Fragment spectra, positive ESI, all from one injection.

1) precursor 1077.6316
70.0651 100 C4H8N+
84.0807 52 C5H10N+
86.0963 46 C5H12N+
129.1021 43 C6H13N2O+
110.0713 18 C5H8N3+
84.0443 14 C4H6NO+
72.0807 14 C4H10N+
120.0808 13 C8H10N+
183.1494 11 C10H19N2O+
226.1550 11 C11H20N3O2+
136.0757 9 C8H10NO+
101.0708 8 C4H9N2O+
1077.6178 7 C50H85N12O14+ (precursor)
211.1440 6 C11H19N2O2+
115.0863 6 C5H11N2O+
56.0498 6 C3H6N+
805.5825 5
74.0605 4 C3H8NO+
104.0853 4
429.4851 4
69.0699 4
68.0414 3
Identity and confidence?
Ion formula probably C50H85N12O14+. Another ion of the same compound would help confirm this. RT 4.7 min.

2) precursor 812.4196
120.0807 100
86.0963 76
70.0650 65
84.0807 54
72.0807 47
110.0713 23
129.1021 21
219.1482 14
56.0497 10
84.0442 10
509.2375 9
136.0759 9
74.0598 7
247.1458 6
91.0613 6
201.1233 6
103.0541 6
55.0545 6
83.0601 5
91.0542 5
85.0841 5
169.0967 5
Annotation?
Low-mass fragments fit 169.0967 C8H13N2O2+, 136.0759 C8H10NO+, 129.1021 C6H13N2O+, 120.0807 C8H10N+, 110.0713 C5H8N3+, 103.0541 C8H7+, 91.0542 C7H7+, 86.0963 C5H12N+, 84.0807 C5H10N+, 84.0442 C4H6NO+, 83.0601 C4H7N2+, 74.0598 C3H8NO+, 72.0807 C4H10N+, 70.0650 C4H8N+, 56.0497 C3H6N+, 55.0545 C4H7+. Commonly read as 120.0807 (phenylalanine immonium), 110.0713 (histidine immonium), 86.0963 (leucine or isoleucine immonium), though other structures fit. No formula scored well. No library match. RT 4.8 min.

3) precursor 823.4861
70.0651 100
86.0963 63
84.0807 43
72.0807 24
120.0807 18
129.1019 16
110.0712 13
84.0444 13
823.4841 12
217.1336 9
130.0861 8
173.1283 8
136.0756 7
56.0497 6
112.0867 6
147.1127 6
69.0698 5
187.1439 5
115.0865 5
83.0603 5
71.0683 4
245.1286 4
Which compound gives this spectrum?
Low-mass fragments fit 173.1283 C8H17N2O2+, 147.1127 C6H15N2O2+, 136.0756 C8H10NO+, 130.0861 C6H12NO2+, 129.1019 C6H13N2O+, 120.0807 C8H10N+, 115.0865 C5H11N2O+, 112.0867 C5H10N3+, 110.0712 C5H8N3+, 86.0963 C5H12N+, 84.0807 C5H10N+, 84.0444 C4H6NO+, 83.0603 C4H7N2+, 72.0807 C4H10N+, 70.0651 C4H8N+, 69.0698 C5H9+, 56.0497 C3H6N+. Commonly read as 120.0807 (phenylalanine immonium), 86.0963 (leucine or isoleucine immonium), 84.0807 (lysine or pipecolate immonium), though other structures fit. No formula scored well. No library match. RT 4.9 min.

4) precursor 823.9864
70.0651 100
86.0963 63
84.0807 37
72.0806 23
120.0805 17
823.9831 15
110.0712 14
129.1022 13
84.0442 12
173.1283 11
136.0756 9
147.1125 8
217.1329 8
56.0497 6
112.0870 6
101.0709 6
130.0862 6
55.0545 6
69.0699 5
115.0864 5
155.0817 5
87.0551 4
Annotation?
Low-mass fragments fit 173.1283 C8H17N2O2+, 147.1125 C6H15N2O2+, 136.0756 C8H10NO+, 130.0862 C6H12NO2+, 129.1022 C6H13N2O+, 120.0805 C8H10N+, 112.0870 C5H10N3+, 110.0712 C5H8N3+, 101.0709 C4H9N2O+, 86.0963 C5H12N+, 84.0807 C5H10N+, 84.0442 C4H6NO+, 72.0806 C4H10N+, 70.0651 C4H8N+, 69.0699 C5H9+, 56.0497 C3H6N+, 55.0545 C4H7+. Commonly read as 120.0805 (phenylalanine immonium), 86.0963 (leucine or isoleucine immonium), 84.0807 (lysine or pipecolate immonium), though other structures fit. No formula scored well. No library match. RT 4.9 min.

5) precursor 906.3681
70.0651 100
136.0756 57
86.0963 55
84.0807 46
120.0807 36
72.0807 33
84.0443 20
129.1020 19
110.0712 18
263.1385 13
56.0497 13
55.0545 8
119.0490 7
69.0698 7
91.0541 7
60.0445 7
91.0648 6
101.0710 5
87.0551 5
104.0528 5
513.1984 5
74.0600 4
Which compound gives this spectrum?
Low-mass fragments fit 136.0756 C8H10NO+, 129.1020 C6H13N2O+, 120.0807 C8H10N+, 110.0712 C5H8N3+, 101.0710 C4H9N2O+, 91.0541 C7H7+, 86.0963 C5H12N+, 84.0807 C5H10N+, 84.0443 C4H6NO+, 72.0807 C4H10N+, 70.0651 C4H8N+, 69.0698 C5H9+, 60.0445 C2H6NO+, 56.0497 C3H6N+, 55.0545 C4H7+. Commonly read as 136.0756 (tyrosine immonium), 120.0807 (phenylalanine immonium), 110.0712 (histidine immonium), though other structures fit. No formula scored well. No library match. RT 4.9 min.

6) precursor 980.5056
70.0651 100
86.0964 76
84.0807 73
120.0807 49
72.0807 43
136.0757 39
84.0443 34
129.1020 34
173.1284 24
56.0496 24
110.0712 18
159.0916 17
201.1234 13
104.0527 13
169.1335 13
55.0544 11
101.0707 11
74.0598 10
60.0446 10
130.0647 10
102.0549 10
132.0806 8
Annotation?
Low-mass fragments fit 173.1284 C8H17N2O2+, 169.1335 C9H17N2O+, 159.0916 C10H11N2+, 136.0757 C8H10NO+, 132.0806 C9H10N+, 130.0647 C9H8N+, 129.1020 C6H13N2O+, 120.0807 C8H10N+, 110.0712 C5H8N3+, 102.0549 C4H8NO2+, 101.0707 C4H9N2O+, 86.0964 C5H12N+, 84.0807 C5H10N+, 84.0443 C4H6NO+, 74.0598 C3H8NO+, 72.0807 C4H10N+, 70.0651 C4H8N+, 60.0446 C2H6NO+, 56.0496 C3H6N+, 55.0544 C4H7+. Commonly read as 159.0916 (tryptophan immonium), 136.0757 (tyrosine immonium), 120.0807 (phenylalanine immonium), though other structures fit. No formula scored well. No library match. RT 5.0 min.

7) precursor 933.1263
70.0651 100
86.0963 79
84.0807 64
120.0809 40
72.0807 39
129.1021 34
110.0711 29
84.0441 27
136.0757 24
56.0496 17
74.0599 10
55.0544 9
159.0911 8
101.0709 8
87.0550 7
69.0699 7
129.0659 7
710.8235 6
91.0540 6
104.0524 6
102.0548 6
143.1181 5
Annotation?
Low-mass fragments fit 159.0911 C10H11N2+, 143.1181 C7H15N2O+, 136.0757 C8H10NO+, 129.1021 C6H13N2O+, 129.0659 C5H9N2O2+, 120.0809 C8H10N+, 110.0711 C5H8N3+, 102.0548 C4H8NO2+, 101.0709 C4H9N2O+, 91.0540 C7H7+, 87.0550 C3H7N2O+, 86.0963 C5H12N+, 84.0807 C5H10N+, 84.0441 C4H6NO+, 74.0599 C3H8NO+, 72.0807 C4H10N+, 70.0651 C4H8N+, 69.0699 C5H9+, 56.0496 C3H6N+, 55.0544 C4H7+. Commonly read as 136.0757 (tyrosine immonium), 120.0809 (phenylalanine immonium), 110.0711 (histidine immonium), though other structures fit. No formula scored well. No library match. RT 5.0 min.

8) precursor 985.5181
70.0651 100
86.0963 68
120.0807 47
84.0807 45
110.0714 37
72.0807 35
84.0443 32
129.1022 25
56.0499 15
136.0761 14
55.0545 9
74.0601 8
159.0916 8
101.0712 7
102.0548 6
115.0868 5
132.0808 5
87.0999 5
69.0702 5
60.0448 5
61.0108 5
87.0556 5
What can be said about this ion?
Low-mass fragments fit 159.0916 C10H11N2+, 136.0761 C8H10NO+, 132.0808 C9H10N+, 129.1022 C6H13N2O+, 120.0807 C8H10N+, 115.0868 C5H11N2O+, 110.0714 C5H8N3+, 102.0548 C4H8NO2+, 101.0712 C4H9N2O+, 86.0963 C5H12N+, 84.0807 C5H10N+, 84.0443 C4H6NO+, 74.0601 C3H8NO+, 72.0807 C4H10N+, 70.0651 C4H8N+, 69.0702 C5H9+, 60.0448 C2H6NO+, 56.0499 C3H6N+, 55.0545 C4H7+. Commonly read as 120.0807 (phenylalanine immonium), 110.0714 (histidine immonium), 86.0963 (leucine or isoleucine immonium), though other structures fit. No formula scored well. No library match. RT 5.1 min.

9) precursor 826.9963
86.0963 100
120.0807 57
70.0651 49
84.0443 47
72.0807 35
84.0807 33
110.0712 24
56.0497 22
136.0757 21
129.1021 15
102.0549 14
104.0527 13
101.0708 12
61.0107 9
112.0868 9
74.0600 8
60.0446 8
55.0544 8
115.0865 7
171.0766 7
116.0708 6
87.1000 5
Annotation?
Low-mass fragments fit 171.0766 C7H11N2O3+, 136.0757 C8H10NO+, 129.1021 C6H13N2O+, 120.0807 C8H10N+, 116.0708 C5H10NO2+, 115.0865 C5H11N2O+, 112.0868 C5H10N3+, 110.0712 C5H8N3+, 102.0549 C4H8NO2+, 101.0708 C4H9N2O+, 86.0963 C5H12N+, 84.0807 C5H10N+, 84.0443 C4H6NO+, 74.0600 C3H8NO+, 72.0807 C4H10N+, 70.0651 C4H8N+, 60.0446 C2H6NO+, 56.0497 C3H6N+, 55.0544 C4H7+. Commonly read as 136.0757 (tyrosine immonium), 120.0807 (phenylalanine immonium), 110.0712 (histidine immonium), though other structures fit. No formula scored well. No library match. RT 5.1 min.

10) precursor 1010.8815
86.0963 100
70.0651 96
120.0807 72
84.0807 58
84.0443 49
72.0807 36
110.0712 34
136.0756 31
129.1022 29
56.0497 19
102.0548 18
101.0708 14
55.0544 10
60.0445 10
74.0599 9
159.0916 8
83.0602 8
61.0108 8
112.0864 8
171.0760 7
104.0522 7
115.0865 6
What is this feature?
Low-mass fragments fit 171.0760 C7H11N2O3+, 159.0916 C10H11N2+, 136.0756 C8H10NO+, 129.1022 C6H13N2O+, 120.0807 C8H10N+, 115.0865 C5H11N2O+, 112.0864 C5H10N3+, 110.0712 C5H8N3+, 102.0548 C4H8NO2+, 101.0708 C4H9N2O+, 86.0963 C5H12N+, 84.0807 C5H10N+, 84.0443 C4H6NO+, 83.0602 C4H7N2+, 74.0599 C3H8NO+, 72.0807 C4H10N+, 70.0651 C4H8N+, 60.0445 C2H6NO+, 56.0497 C3H6N+, 55.0544 C4H7+. Commonly read as 136.0756 (tyrosine immonium), 120.0807 (phenylalanine immonium), 110.0712 (histidine immonium), though other structures fit. No formula scored well. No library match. RT 5.1 min.

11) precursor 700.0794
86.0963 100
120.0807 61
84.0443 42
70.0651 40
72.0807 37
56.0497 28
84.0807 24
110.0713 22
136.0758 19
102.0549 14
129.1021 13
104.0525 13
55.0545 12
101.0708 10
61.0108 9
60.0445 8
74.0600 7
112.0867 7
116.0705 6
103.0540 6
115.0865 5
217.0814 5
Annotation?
Low-mass fragments fit 136.0758 C8H10NO+, 129.1021 C6H13N2O+, 120.0807 C8H10N+, 116.0705 C5H10NO2+, 115.0865 C5H11N2O+, 112.0867 C5H10N3+, 110.0713 C5H8N3+, 103.0540 C8H7+, 102.0549 C4H8NO2+, 101.0708 C4H9N2O+, 86.0963 C5H12N+, 84.0807 C5H10N+, 84.0443 C4H6NO+, 74.0600 C3H8NO+, 72.0807 C4H10N+, 70.0651 C4H8N+, 60.0445 C2H6NO+, 56.0497 C3H6N+, 55.0545 C4H7+. Commonly read as 136.0758 (tyrosine immonium), 120.0807 (phenylalanine immonium), 110.0713 (histidine immonium), though other structures fit. Formula candidates: C19H30N3O21S2+, score 0.14. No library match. RT 5.1 min.

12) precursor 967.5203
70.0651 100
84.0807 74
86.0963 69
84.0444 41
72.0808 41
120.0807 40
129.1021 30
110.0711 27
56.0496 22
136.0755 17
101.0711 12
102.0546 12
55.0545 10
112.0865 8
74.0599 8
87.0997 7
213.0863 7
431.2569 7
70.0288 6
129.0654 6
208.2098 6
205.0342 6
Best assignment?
Low-mass fragments fit 136.0755 C8H10NO+, 129.1021 C6H13N2O+, 129.0654 C5H9N2O2+, 120.0807 C8H10N+, 112.0865 C5H10N3+, 110.0711 C5H8N3+, 102.0546 C4H8NO2+, 101.0711 C4H9N2O+, 86.0963 C5H12N+, 84.0807 C5H10N+, 84.0444 C4H6NO+, 74.0599 C3H8NO+, 72.0808 C4H10N+, 70.0651 C4H8N+, 70.0288 C3H4NO+, 56.0496 C3H6N+, 55.0545 C4H7+. Commonly read as 136.0755 (tyrosine immonium), 120.0807 (phenylalanine immonium), 110.0711 (histidine immonium), though other structures fit. No formula scored well. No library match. RT 5.2 min.

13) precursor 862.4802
120.0807 100 C8H10N+
86.0963 37 C5H12N+
70.0651 29 C4H8N+
84.0443 28 C4H6NO+
101.0708 19 C4H9N2O+
72.0807 18 C4H10N+
84.0807 15 C5H10N+
177.1021 11 C10H13N2O+
545.3075 10 C27H41N6O6+
205.0972 7 C11H13N2O2+
165.1022 7 C9H13N2O+
129.1022 7 C6H13N2O+
446.2390 6
159.0915 6 C10H11N2+
110.0711 6 C5H8N3+
276.1332 6 C14H18N3O3+
432.2229 5
517.3137 5
225.1584 5
183.1125 4 C9H15N2O2+
56.0497 4
136.0756 4
Identity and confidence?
Ion formula probably C44H64N9O9+. RT 5.2 min.

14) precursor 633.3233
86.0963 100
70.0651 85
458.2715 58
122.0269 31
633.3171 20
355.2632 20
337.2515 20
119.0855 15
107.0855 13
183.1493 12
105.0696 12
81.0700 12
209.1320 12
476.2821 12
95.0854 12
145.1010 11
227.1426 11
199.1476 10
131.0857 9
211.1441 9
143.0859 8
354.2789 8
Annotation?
Low-mass fragments fit 145.1010 C11H13+, 143.0859 C11H11+, 131.0857 C10H11+, 119.0855 C9H11+, 107.0855 C8H11+, 105.0696 C8H9+, 95.0854 C7H11+, 86.0963 C5H12N+, 81.0700 C6H9+, 70.0651 C4H8N+. Commonly read as 86.0963 (leucine or isoleucine immonium), 70.0651 (proline immonium), though other structures fit. No formula scored well. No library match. RT 5.3 min.

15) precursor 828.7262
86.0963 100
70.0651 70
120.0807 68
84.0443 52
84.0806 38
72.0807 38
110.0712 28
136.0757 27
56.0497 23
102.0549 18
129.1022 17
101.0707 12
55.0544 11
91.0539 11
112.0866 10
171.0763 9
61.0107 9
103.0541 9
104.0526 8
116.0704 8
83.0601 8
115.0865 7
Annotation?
Low-mass fragments fit 171.0763 C7H11N2O3+, 136.0757 C8H10NO+, 129.1022 C6H13N2O+, 120.0807 C8H10N+, 116.0704 C5H10NO2+, 115.0865 C5H11N2O+, 112.0866 C5H10N3+, 110.0712 C5H8N3+, 103.0541 C8H7+, 102.0549 C4H8NO2+, 101.0707 C4H9N2O+, 91.0539 C7H7+, 86.0963 C5H12N+, 84.0806 C5H10N+, 84.0443 C4H6NO+, 83.0601 C4H7N2+, 72.0807 C4H10N+, 70.0651 C4H8N+, 56.0497 C3H6N+, 55.0544 C4H7+. Commonly read as 136.0757 (tyrosine immonium), 120.0807 (phenylalanine immonium), 110.0712 (histidine immonium), though other structures fit. No formula scored well. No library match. RT 5.3 min.

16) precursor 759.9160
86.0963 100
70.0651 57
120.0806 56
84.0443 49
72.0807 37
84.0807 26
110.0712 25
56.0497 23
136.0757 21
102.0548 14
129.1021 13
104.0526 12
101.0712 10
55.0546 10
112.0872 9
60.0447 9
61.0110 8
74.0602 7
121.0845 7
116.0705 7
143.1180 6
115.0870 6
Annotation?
Low-mass fragments fit 143.1180 C7H15N2O+, 136.0757 C8H10NO+, 129.1021 C6H13N2O+, 120.0806 C8H10N+, 116.0705 C5H10NO2+, 115.0870 C5H11N2O+, 112.0872 C5H10N3+, 110.0712 C5H8N3+, 102.0548 C4H8NO2+, 101.0712 C4H9N2O+, 86.0963 C5H12N+, 84.0807 C5H10N+, 84.0443 C4H6NO+, 74.0602 C3H8NO+, 72.0807 C4H10N+, 70.0651 C4H8N+, 60.0447 C2H6NO+, 56.0497 C3H6N+, 55.0546 C4H7+. Commonly read as 136.0757 (tyrosine immonium), 120.0806 (phenylalanine immonium), 110.0712 (histidine immonium), though other structures fit. No formula scored well. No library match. RT 5.3 min.

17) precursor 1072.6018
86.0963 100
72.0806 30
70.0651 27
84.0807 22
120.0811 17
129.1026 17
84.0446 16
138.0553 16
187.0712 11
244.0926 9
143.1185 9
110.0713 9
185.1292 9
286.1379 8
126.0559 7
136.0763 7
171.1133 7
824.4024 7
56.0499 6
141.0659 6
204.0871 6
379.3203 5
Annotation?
Low-mass fragments fit 171.1133 C8H15N2O2+, 141.0659 C6H9N2O2+, 138.0553 C7H8NO2+, 129.1026 C6H13N2O+, 120.0811 C8H10N+, 110.0713 C5H8N3+, 86.0963 C5H12N+, 84.0807 C5H10N+, 84.0446 C4H6NO+, 72.0806 C4H10N+, 70.0651 C4H8N+, 56.0499 C3H6N+. Commonly read as 120.0811 (phenylalanine immonium), 86.0963 (leucine or isoleucine immonium), 84.0807 (lysine or pipecolate immonium), though other structures fit. No formula scored well. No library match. RT 5.4 min.

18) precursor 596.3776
138.0549 100 C7H8NO2+
204.0865 77 C8H14NO5+
126.0548 39 C6H8NO2+
168.0656 25 C8H10NO3+
186.0759 25 C8H12NO4+
144.0654 22 C6H10NO3+
84.0442 15 C4H6NO+
98.0600 9 C5H8NO+
96.0441 9 C5H6NO+
81.0698 6 C6H9+
222.0969 5 C8H16NO6+
107.0855 5 C8H11+
93.0699 4 C7H9+
105.0697 4 C8H9+
177.0543 4 C10H9O3+
91.0543 4 C7H7+
357.2787 4 C24H37O2+
97.0286 4 C5H5O2+
119.0855 4 C9H11+
95.0853 4
149.1325 3
121.1012 3
Annotation?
Tentatively CC(=O)NC1C(OC2CC3C4CCC(C(C)CCC(=O)O)C4(C)CCC3C3(C)CCC(O)CC23)OC(CO)C(O)C1O or a related isomer (C32H53NO9, [M+H]+). Class: Steroids and steroid derivatives. RT 5.5 min.
Possible structures for C32H53NO9 [M+H]+ (probability): 11% CC(=O)NC1C(OC2CC3C4CCC(C(C)CCC(=O)O)C4(C)CCC3C3(C)CCC(O)CC23)OC(CO)C(O)C1O; 8% CC(=O)NC1C(OC2CCC3(C)C(C2)CC(O)C2C3CCC3(C)C(C(C)CCC(=O)O)CCC23)OC(CO)C(O)C1O; 5% CC(=O)NC1C(OC2CC3CC(O)CCC3(C)C3CCC4(C)C(C(C)CCC(=O)O)CCC4C23)OC(CO)C(O)C1O; 5% CC(=O)NC1C(OC2CCC3(C)C(CCC4C3CC(O)C3(C)C(C(C)CCC(=O)O)CCC43)C2)OC(CO)C(O)C1O; 4% CC(=O)NC1C(OC2CCC3(C)C(C2)C(O)CC2C4CCC(C(C)CCC(=O)O)C4(C)CCC23)OC(CO)C(O)C1O; 67% not listed

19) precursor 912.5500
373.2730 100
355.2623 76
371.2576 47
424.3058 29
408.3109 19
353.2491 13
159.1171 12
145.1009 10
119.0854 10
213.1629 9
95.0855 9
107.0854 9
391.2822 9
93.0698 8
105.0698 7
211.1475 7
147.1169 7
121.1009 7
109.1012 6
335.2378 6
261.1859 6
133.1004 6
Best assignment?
Low-mass fragments fit 159.1171 C12H15+, 147.1169 C11H15+, 145.1009 C11H13+, 121.1009 C9H13+, 119.0854 C9H11+, 109.1012 C8H13+, 107.0854 C8H11+, 105.0698 C8H9+, 95.0855 C7H11+, 93.0698 C7H9+. No formula scored well. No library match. RT 6.1 min.

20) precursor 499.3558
446.3077 100 C27H44NO2S+ (loss of 2 H2O + NH3)
464.3190 97 C27H46NO3S+ (loss of H2O + NH3)
108.0477 84 C3H10NOS+
382.3097 59 C26H40NO+
482.3297 55 C27H48NO4S+ (loss of NH3)
98.0599 33 C5H8NO+
400.3197 21 C26H42NO2+ (loss of CH9NO2S)
339.2679 14 C24H35O+
321.2567 13
107.0859 8 C8H11+
95.0856 7 C7H11+
135.1175 7 C10H15+
297.2217 6
81.0700 6 C6H9+
93.0703 6 C7H9+
147.1176 6 C11H15+
145.1016 5 C11H13+
91.0686 5
119.0860 5 C9H11+
105.0702 5 C8H9+
161.1328 5 C12H17+
159.1173 5 C12H15+
Identity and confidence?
[M+NH4]+ of C27H47NO4S; best candidate, uncertain: CC(CCC(=O)NCCS(C)=O)C1CCC2C3CCC4CC(O)CCC4(C)C3CC(O)C12C. Class: Steroids and steroid derivatives. RT 6.2 min.
Possible structures for C27H47NO4S [M+NH4]+ (probability): 56% CC(CCC(=O)NCCS(C)=O)C1CCC2C3CCC4CC(O)CCC4(C)C3CC(O)C12C; 9% CC(CCC(=O)NCCS(C)=O)C1CCC2C3C(O)CC4CC(O)CCC4(C)C3CCC12C; 35% not listed

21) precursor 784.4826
441.3721 100 C30H49O2+
423.3612 69 C30H47O+
95.0854 55 C7H11+
141.0182 54 C6H5O4+
109.1011 39 C8H13+
107.0855 33 C8H11+
121.1011 30 C9H13+
119.0855 28 C9H11+
203.1796 27 C15H23+
133.1010 25 C10H13+
81.0699 24 C6H9+
135.1167 22 C10H15+
599.3931 22
95.0127 21 C5H3O2+
161.1322 20 C12H17+
147.1167 19 C11H15+
149.1324 19 C11H17+
93.0698 18 C7H9+
105.0700 18 C8H9+
175.1484 17 C13H19+
73.0283 17 C3H5O2+
189.1637 16 C14H21+
What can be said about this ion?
[M+NH4]+ of C41H66O13; probably Soyasaponin IV, CC1(C)CC(O)C2(C)CCC3(C)C(=CCC4C5(C)CCC(OC6OC(C(=O)O)C(O)C(O)C6OC6OCC(O)C(O)C6O)C(C)(CO)C5CCC43C)C2C1 or a near isomer. Class: Prenol lipids. RT 6.3 min.

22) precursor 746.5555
329.2470 100 C22H33O2+
347.2574 78 C22H35O3+
255.2103 66 C19H27+
311.2355 14
147.1169 10 C11H15+
135.1172 10 C10H15+
121.1009 9 C9H13+
173.1329 9 C13H17+
107.0856 9 C8H11+
729.5295 9 C44H73O8+ (loss of NH3)
161.1330 8 C12H17+
253.1959 8
81.0701 8 C6H9+
105.0702 7 C8H9+
365.2687 7 C22H37O4+
95.0857 6 C7H11+
145.1014 6 C11H13+
109.1013 6 C8H13+
93.0702 6 C7H9+
133.1014 6 C10H13+
283.2423 6 C21H31+
119.0859 5 C9H11+
What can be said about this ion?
Ion formula probably C44H76NO8+. RT 6.4 min.

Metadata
Organism or sample type: Mus musculus
Instrument: Q Exactive
Material: cecum
Extract: 70% methanol
Genotype: Baat knockout
Dataset: BAAT knockout mouse metabolome
Keywords: Mouse, bile acid, BAAT
